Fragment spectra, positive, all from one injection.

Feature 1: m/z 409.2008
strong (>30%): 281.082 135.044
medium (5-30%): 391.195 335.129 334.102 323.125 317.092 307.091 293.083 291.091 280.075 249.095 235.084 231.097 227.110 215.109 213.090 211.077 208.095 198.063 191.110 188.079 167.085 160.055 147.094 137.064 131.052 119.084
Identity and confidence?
Ion formula probably C25H29O5+. Eluted at 213 s.
Peaks: 119.084 C9H11+; 135.044 C8H7O2+; 167.085 C13H11+; 211.077 C14H11O2+ (loss of C11H18O3); 213.090 C14H13O2+ (loss of C11H16O3); 281.082 C17H13O4+ (loss of C8H16O); 293.083 C18H13O4+ (loss of C7H16O); 323.125 C20H19O4+ (loss of C5H10O); 335.129 C21H19O4+ (loss of C4H10O)
Chance of each structure for C25H28O5 [M+H]+: CC(C)=CCc1c(O)ccc2c1OCC1c3ccc4c(c3OC21)CC(O)C(C)(C)O4 (0.15); CC(C)=CCc1cc2c(cc1O)OCC1c3ccc4c(c3OC21)CC(O)C(C)(C)O4 (0.06); none of these (0.79)

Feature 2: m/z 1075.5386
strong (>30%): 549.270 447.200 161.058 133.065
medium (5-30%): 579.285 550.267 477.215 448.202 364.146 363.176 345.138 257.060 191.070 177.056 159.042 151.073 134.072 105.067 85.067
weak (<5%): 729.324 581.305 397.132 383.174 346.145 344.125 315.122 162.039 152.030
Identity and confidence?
Ion formula probably C54H84NaO20+. Eluted at 256 s.
Peaks: 133.065 C9H9O+; 151.073 C7H12NaO2+; 177.056 C10H9O3+; 345.138 C12H25O11+

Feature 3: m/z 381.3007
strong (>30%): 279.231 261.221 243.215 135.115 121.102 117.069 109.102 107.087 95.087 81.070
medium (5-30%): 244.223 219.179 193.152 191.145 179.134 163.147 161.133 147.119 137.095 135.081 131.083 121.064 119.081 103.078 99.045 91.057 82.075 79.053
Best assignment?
Ion formula probably C23H41O4+. Eluted at 243 s.
Peaks: 79.053 C6H7+; 81.070 C6H9+; 99.045 C5H7O2+; 107.087 C8H11+; 109.102 C8H13+; 117.069 C9H9+; 121.064 C8H9O+; 121.102 C9H13+; 135.081 C9H11O+; 135.115 C10H15+; 137.095 C9H13O+; 161.133 C12H17+; 163.147 C12H19+; 261.221 C18H29O+ (loss of C5H12O3); 279.231 C18H31O2+ (loss of C5H10O2)

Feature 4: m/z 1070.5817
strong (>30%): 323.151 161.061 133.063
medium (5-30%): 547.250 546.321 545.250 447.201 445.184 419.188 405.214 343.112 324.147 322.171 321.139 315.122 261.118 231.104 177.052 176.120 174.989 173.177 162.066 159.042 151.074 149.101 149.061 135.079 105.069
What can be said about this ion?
Tentatively CC(=O)OC1CC2C(COC(=O)CC(C)C)=COC(OC(=O)CC(C)C)C2C1(O)COC(=O)CC(C)C (C27H42O10, [2M+NH4]+). Likely class: Carboxylic acids and derivatives. Another ion of the same compound would help confirm this. Eluted at 257 s.
Peaks: 105.069 C8H9+; 133.063 C9H9O+; 135.079 C9H11O+; 149.061 C9H9O2+; 151.074 C9H11O2+; 159.042 C10H7O2+; 161.061 C10H9O2+; 174.989 C5H3O7+; 177.052 C10H9O3+; 315.122 C18H19O5+; 324.147 C16H22NO6+; 343.112 C26H15O+; 405.214 C19H33O9+; 447.201 C24H31O8+

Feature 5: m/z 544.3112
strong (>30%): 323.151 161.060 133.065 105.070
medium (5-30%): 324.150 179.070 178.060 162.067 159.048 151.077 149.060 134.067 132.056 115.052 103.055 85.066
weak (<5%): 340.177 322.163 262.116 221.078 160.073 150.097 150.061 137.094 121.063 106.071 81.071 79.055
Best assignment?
Tentatively CC(=O)OC1CC2C(COC(=O)CC(C)C)=COC(OC(=O)CC(C)C)C2C1(O)COC(=O)CC(C)C (C27H42O10, [M+NH4]+). Likely class: Carboxylic acids and derivatives. Eluted at 256 s.
Peaks: 85.066 C5H9O+; 103.055 C8H7+; 105.070 C8H9+; 115.052 C9H7+; 133.065 C9H9O+; 149.060 C9H9O2+; 151.077 C9H11O2+; 161.060 C10H9O2+; 179.070 C10H11O3+; 322.163 C17H24NO5+; 323.151 C17H23O6+
Chance of each structure for C27H42O10 [M+NH4]+: CC(=O)OC1CC2C(COC(=O)CC(C)C)=COC(OC(=O)CC(C)C)C2C1(O)COC(=O)CC(C)C (0.61); CC(=O)OCC1=COC(OC(=O)CC(C)C)C2C1CC(OC(=O)CC(C)C)C2(O)COC(=O)CC(C)C (in silico) (0.03); none of these (0.36)

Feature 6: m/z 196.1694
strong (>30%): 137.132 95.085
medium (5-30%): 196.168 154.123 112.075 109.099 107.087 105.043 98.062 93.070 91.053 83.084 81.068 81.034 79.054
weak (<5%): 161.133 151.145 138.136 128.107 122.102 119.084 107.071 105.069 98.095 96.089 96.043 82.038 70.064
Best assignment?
Ion formula probably C12H22NO+. Eluted at 194 s.
Peaks: 79.054 C6H7+ (loss of C6H15NO); 81.034 C5H5O+ (loss of C7H17N); 81.068 C6H9+ (loss of C6H13NO); 83.084 C6H11+ (loss of C6H11NO); 91.053 C7H7+ (loss of C5H15NO); 93.070 C7H9+ (loss of C5H13NO); 95.085 C7H11+ (loss of C5H11NO); 96.043 C5H6NO+ (loss of C7H16); 105.069 C8H9+ (loss of C4H13NO); 107.087 C8H11+ (loss of C4H11NO); 112.075 C6H10NO+ (loss of C6H12); 128.107 C7H14NO+ (loss of C5H8); 137.132 C10H17+ (loss of C2H5NO); 154.123 C9H16NO+ (loss of C3H6); 196.168 C12H22NO+ (precursor)

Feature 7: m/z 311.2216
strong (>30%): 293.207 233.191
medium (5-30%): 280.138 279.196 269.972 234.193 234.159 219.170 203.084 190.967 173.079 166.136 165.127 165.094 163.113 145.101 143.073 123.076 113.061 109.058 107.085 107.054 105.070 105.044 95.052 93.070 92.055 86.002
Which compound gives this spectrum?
Ion formula probably C18H31O4+. Eluted at 199 s.
Peaks: 93.070 C7H9+; 105.070 C8H9+; 107.085 C8H11+; 145.101 C11H13+ (loss of C7H18O4); 163.113 C11H15O+ (loss of C7H16O3); 165.127 C11H17O+ (loss of C7H14O3); 173.079 C8H13O4+ (loss of C10H18); 233.191 C16H25O+ (loss of C2H6O3); 279.196 C17H27O3+ (loss of CH4O); 293.207 C18H29O3+ (loss of H2O)

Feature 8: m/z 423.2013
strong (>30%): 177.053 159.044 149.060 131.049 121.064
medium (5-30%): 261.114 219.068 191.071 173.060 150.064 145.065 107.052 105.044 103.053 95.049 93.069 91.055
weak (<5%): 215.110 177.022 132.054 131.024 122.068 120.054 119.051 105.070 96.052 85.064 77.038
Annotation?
Likely formula C22H30O8 ([M+H]+, ion C22H31O8+). Likely class: Prenol lipids. Eluted at 254 s.
Peaks: 85.064 C5H9O+; 91.055 C7H7+; 93.069 C7H9+; 95.049 C6H7O+; 103.053 C8H7+; 121.064 C8H9O+; 131.049 C9H7O+; 145.065 C10H9O+; 149.060 C9H9O2+; 159.044 C10H7O2+; 173.060 C11H9O2+; 177.053 C10H9O3+; 191.071 C11H11O3+; 261.114 C15H17O4+ (loss of C7H14O4)
Chance of each structure for C22H30O8 [M+H]+: Valtrate, CC(=O)OCC1=COC(OC(=O)CC(C)C)C2C1=CC(OC(=O)CC(C)C)C21CO1 (0.47); Isovaltrate, CC(=O)OC1C=C2C(COC(=O)CC(C)C)=COC(OC(=O)CC(C)C)C2C12CO2 (0.17); CC(=O)OCC1=CC(OC(=O)CC(C)C)C2C(=C1)OC1(CO1)C2OC(=O)CC(C)C (0.04); none of these (0.32)

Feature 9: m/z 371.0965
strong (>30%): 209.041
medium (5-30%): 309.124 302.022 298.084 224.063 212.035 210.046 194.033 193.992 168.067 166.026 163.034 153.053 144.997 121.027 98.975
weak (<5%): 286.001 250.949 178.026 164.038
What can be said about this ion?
Composition C16H19O10+; not identified further. Some main peaks are unassigned, so the spectrum may be mixed. Eluted at 110 s.

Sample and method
Acquired on: Maxis II HD Bruker q-TOF
Run type: standard
Material: (2E)-4,6,8-trimethylnona-2,7-dienoic acid
Study: NIH NGC Natural Products 2406 Standards analyzed by untargeted LC-MS/MS in positive ionization mode - part 1
